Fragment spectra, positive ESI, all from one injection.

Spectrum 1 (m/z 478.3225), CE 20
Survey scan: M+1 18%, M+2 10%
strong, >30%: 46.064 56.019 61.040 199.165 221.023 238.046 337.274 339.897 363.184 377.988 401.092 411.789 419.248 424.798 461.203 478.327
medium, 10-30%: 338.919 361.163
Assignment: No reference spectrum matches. Formula: undetermined. By mass alone: 46.064 C2H8N+. Eluted at 14.2 min.

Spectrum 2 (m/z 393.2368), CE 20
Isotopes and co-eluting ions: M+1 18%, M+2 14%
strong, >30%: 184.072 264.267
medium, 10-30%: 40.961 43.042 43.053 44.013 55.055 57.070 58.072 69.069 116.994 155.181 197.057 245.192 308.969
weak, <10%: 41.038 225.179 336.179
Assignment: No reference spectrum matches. Formula: undetermined. By mass alone: 69.069 C5H9+, 57.070 C4H9+, 41.038 C3H5+. Eluted at 14.2 min.

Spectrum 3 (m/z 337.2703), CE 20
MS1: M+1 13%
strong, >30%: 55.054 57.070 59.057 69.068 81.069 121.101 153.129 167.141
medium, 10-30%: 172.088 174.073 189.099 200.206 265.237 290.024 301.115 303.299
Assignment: Ion formula probably C21H37O3+. Eluted at 14.2 min.

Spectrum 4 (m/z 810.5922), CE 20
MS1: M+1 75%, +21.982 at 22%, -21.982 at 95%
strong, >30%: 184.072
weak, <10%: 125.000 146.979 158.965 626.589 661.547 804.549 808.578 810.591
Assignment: C46H85NO8P+; most likely C46H84NO8P as [M+H]+. No structure assigned. Likely class: Glycerophospholipids. (p = 0.93). Eluted at 14.2 min.
Annotated peaks: 184.072 C5H15NO4P+; 810.591 precursor

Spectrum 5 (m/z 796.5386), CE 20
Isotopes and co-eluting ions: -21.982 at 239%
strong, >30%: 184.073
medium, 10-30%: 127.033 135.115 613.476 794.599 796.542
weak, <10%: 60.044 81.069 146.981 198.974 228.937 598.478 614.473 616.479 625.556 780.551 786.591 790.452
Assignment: Ion formula probably C42H80NNaO9P+. (p = 0.63). Eluted at 14.2 min.
Annotated peaks: 60.044 C2H6NO+; 81.069 C6H9+; 135.115 C10H15+; 146.981 C2H5NaO4P+; 198.974 C5H5NaO5P+; 616.479 C36H68NNaO3P+ (loss of C6H12O6); 796.542 precursor

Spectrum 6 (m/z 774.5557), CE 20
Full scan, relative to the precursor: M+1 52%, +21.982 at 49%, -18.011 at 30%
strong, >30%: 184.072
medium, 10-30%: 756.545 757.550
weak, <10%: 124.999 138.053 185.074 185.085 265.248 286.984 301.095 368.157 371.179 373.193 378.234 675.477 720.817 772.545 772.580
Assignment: C42H81NO9P+; most likely C42H80NO9P as [M+H]+. No structure assigned. Likely class: Glycerophospholipids. (p = 0.93). Eluted at 14.3 min.
Annotated peaks: 124.999 C2H6O4P+; 184.072 C5H15NO4P+

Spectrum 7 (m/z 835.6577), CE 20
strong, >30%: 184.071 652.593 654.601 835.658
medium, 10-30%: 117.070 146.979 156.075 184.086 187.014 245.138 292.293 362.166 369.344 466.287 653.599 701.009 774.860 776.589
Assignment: Ion formula probably C47H93N2NaO6P+. This ion alone may not settle the call. The spectrum may be mixed. Eluted at 14.3 min.

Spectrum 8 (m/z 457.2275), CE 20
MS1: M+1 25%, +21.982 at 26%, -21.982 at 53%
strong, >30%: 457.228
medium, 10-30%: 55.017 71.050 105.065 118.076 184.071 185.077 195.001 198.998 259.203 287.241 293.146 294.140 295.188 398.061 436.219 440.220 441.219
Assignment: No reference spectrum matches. Formula: undetermined. By mass alone: 105.065 C3H9N2O2+, 55.017 C3H3O+. Eluted at 14.2 min.

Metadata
Sample origin: Homo sapiens
Acquired on: Bruker TIMS tof MS
Material: urine
Extract: FASP residue (concentrate)
This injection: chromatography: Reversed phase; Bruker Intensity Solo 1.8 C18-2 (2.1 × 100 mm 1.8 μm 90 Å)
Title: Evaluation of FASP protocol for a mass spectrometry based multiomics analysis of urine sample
